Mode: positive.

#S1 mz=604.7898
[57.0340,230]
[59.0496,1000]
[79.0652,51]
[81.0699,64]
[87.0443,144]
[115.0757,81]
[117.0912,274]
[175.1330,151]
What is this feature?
Small ions: 117.0912 C6H13O2+, 115.0757 C6H11O2+, 87.0443 C4H7O2+, 81.0699 C6H9+, 59.0496 C3H7O+, 57.0340 C3H5O+. No confident formula. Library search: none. Elutes at 607 s.

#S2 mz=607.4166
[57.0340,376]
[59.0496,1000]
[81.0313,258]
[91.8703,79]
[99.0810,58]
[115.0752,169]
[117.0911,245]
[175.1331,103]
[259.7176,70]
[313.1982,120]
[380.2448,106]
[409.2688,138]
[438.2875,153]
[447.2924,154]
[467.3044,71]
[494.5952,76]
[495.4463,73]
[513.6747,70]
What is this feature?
Small ions: 117.0911 C6H13O2+, 115.0752 C6H11O2+, 99.0810 C6H11O+, 59.0496 C3H7O+, 57.0340 C3H5O+. No confident formula. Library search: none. Elutes at 606 s.

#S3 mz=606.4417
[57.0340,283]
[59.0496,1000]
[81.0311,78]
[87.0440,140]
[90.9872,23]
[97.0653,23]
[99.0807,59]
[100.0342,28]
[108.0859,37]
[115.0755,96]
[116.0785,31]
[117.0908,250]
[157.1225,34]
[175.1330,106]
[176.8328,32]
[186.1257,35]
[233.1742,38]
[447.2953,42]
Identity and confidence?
Small ions: 117.0908 C6H13O2+, 115.0755 C6H11O2+, 99.0807 C6H11O+, 87.0440 C4H7O2+, 59.0496 C3H7O+, 57.0340 C3H5O+. No confident formula. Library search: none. Elutes at 607 s.

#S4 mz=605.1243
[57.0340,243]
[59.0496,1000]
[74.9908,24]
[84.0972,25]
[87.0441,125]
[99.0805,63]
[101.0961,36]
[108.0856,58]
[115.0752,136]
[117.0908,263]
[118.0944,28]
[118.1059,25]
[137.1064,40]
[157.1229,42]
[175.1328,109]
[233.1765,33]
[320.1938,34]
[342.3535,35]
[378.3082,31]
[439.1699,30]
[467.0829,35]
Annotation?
Small ions: 117.0908 C6H13O2+, 115.0752 C6H11O2+, 99.0805 C6H11O+, 87.0441 C4H7O2+, 59.0496 C3H7O+, 57.0340 C3H5O+. No confident formula. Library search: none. Elutes at 610 s.

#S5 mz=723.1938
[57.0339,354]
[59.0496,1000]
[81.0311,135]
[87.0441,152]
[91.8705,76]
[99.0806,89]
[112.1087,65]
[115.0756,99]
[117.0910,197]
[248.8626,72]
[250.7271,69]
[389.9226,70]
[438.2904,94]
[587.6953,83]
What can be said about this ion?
Small ions: 117.0910 C6H13O2+, 115.0756 C6H11O2+, 99.0806 C6H11O+, 87.0441 C4H7O2+, 59.0496 C3H7O+, 57.0339 C3H5O+. Candidate ion formulas, none certain: C31H42NaO14P2+ (75% of fragment height); C27H40NaO21+ (64% of fragment height). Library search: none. Elutes at 602 s.

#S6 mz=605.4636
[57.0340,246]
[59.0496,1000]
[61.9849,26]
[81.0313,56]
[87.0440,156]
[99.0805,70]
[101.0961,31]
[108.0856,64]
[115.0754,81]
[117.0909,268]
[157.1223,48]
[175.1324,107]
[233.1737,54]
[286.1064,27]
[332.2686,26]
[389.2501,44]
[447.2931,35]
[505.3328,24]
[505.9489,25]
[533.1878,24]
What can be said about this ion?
Small ions: 117.0909 C6H13O2+, 115.0754 C6H11O2+, 99.0805 C6H11O+, 87.0440 C4H7O2+, 59.0496 C3H7O+, 57.0340 C3H5O+. Candidate ion formulas, none certain: C34H61N4O5+ (74% of fragment height). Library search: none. Elutes at 610 s.

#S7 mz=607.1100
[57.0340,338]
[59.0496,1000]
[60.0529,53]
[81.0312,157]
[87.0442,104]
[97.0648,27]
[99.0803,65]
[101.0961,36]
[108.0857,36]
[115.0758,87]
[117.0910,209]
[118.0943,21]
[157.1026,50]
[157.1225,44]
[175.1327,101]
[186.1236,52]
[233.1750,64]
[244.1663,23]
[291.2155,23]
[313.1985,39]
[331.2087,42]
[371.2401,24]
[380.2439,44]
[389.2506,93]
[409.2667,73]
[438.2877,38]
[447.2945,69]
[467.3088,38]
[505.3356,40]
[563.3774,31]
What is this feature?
Small ions: 117.0910 C6H13O2+, 115.0758 C6H11O2+, 99.0803 C6H11O+, 87.0442 C4H7O2+, 59.0496 C3H7O+, 57.0340 C3H5O+. No confident formula. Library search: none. Elutes at 614 s.

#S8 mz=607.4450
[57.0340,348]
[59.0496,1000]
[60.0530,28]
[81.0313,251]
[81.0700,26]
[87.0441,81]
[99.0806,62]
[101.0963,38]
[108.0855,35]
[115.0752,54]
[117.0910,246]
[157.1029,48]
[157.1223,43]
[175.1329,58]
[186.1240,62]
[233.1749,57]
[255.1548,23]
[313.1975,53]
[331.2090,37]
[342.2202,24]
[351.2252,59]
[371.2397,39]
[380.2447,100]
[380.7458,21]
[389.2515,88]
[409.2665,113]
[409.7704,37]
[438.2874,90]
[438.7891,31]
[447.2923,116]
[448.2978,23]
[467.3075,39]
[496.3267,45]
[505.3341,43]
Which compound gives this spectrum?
Small ions: 117.0910 C6H13O2+, 115.0752 C6H11O2+, 99.0806 C6H11O+, 87.0441 C4H7O2+, 59.0496 C3H7O+, 57.0340 C3H5O+. No confident formula. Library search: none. Elutes at 614 s.

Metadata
Source given for the study: environmental samples
MS platform: Q Exactive
Sample: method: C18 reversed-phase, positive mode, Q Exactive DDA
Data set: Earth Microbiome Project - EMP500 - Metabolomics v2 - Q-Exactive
